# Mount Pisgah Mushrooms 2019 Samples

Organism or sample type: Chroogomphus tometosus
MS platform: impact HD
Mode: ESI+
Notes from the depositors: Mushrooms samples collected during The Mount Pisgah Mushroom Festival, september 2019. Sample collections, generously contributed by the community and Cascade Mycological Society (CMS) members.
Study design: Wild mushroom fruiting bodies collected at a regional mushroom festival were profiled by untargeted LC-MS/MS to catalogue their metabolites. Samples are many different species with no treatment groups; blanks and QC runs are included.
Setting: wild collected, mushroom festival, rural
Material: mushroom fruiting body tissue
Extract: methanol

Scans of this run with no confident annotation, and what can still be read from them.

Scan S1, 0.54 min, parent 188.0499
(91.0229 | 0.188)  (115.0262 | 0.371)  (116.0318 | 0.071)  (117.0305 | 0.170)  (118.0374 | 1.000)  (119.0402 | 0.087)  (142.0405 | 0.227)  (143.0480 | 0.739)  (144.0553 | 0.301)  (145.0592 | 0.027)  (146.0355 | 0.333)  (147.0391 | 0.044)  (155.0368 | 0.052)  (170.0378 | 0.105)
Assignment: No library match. Formula: undetermined. Mass differences fit H2O to 170.0378.

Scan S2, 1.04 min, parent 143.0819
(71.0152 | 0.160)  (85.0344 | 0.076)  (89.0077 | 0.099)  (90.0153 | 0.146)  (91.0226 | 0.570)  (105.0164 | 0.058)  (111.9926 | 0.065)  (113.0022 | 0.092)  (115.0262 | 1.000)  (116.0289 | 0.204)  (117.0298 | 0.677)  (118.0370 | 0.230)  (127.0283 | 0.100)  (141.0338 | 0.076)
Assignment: Tentative composition C6H11N2O2+. Some main peaks are unassigned, so the spectrum may be mixed.

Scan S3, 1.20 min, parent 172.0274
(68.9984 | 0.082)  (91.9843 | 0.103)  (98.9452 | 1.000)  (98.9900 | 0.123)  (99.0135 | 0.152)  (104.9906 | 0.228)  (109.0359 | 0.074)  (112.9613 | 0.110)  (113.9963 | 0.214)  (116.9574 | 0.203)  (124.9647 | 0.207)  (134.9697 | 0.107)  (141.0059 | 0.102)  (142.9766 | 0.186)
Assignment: Likely inorganic or metal-containing ion. Confidence 0.65.
